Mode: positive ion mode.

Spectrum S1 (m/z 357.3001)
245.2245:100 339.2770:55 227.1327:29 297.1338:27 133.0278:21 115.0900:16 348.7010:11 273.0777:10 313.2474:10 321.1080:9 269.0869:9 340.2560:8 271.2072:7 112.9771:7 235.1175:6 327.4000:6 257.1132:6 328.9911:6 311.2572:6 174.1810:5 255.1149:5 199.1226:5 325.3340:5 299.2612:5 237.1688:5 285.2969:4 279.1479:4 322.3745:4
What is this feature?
Ion formula probably C21H41O4+. Observed at 33.1 min.

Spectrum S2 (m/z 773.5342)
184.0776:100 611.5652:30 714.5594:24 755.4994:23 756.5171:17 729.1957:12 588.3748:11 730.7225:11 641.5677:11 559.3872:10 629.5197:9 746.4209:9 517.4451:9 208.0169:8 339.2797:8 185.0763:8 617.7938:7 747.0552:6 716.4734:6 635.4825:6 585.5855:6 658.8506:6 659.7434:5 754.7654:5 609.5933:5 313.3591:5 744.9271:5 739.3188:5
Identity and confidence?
Ion formula probably C42H78O10P+. This ion alone may not settle the call. Observed at 38.2 min.

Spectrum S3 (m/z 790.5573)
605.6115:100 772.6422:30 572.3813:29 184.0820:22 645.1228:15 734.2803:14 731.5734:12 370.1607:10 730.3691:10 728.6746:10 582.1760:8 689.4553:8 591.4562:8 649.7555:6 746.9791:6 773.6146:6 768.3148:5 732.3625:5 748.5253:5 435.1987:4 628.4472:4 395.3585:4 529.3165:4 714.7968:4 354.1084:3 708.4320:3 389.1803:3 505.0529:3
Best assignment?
A weak lead: PS 36:1, C42H80NO10P, [M+H]+. Estimated probability 0.58. Observed at 34.0 min.
Peak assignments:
  184.0820: C5H14NO6+

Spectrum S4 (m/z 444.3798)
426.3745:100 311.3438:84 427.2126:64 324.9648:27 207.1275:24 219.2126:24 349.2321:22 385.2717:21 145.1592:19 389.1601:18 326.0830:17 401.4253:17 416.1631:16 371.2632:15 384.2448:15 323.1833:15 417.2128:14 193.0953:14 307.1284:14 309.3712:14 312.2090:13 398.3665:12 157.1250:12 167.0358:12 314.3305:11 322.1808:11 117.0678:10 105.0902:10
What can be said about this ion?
Fragments with one fitting formula: 145.1592 C9H21O+, 105.0902 C5H13O2+. No formula scored well. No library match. Observed at 24.4 min.

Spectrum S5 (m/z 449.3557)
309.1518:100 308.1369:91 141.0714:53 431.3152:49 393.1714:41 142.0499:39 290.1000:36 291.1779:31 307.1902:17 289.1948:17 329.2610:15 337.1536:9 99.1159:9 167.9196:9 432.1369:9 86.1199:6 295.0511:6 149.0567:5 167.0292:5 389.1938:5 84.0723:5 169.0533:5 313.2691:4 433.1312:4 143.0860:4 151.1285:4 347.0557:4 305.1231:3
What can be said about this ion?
Fragments with one fitting formula: 142.0499 C6H8NO3+, 99.1159 C7H15+. No formula scored well. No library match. Observed at 40.1 min.

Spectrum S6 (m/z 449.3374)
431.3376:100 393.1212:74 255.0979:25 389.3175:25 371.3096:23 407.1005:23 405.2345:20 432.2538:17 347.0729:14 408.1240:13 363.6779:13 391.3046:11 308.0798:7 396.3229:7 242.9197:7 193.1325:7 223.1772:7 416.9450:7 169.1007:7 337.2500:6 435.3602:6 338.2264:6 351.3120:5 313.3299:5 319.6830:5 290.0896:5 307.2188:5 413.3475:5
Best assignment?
Losses from the precursor: C2H4O2 to 389.3175. Fragments with one fitting formula: 169.1007 C13H13+. No formula scored well. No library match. Observed at 29.6 min.

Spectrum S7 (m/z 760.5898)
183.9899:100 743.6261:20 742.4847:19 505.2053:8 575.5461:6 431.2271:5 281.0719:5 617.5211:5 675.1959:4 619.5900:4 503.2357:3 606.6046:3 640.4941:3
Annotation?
Ion formula probably C42H83NO8P+. This scan alone may not settle the call. Some main peaks are unassigned, so the spectrum may be mixed. Observed at 31.6 min.

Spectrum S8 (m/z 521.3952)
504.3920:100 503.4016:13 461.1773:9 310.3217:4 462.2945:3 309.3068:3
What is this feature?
Ranked ion formulas (unconfirmed): C30H53N2O5+ (score 0.11, explains 47%). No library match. Observed at 24.4 min.

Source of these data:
Organism or sample type: Homo sapiens
Instrument: LTQ Orbitrap Velos
This injection: strain: Calu-3; extract: MPLEx chloroform/methanol, organic phase (lipids); material: cultured lung cells, lipid extract; time: 36 h; method: lipidomics LC-MS/MS, positive mode, C18 column, LTQ Orbitrap Velos; treatment: pandemic H1N1 influenza virus (Cal04)
Study: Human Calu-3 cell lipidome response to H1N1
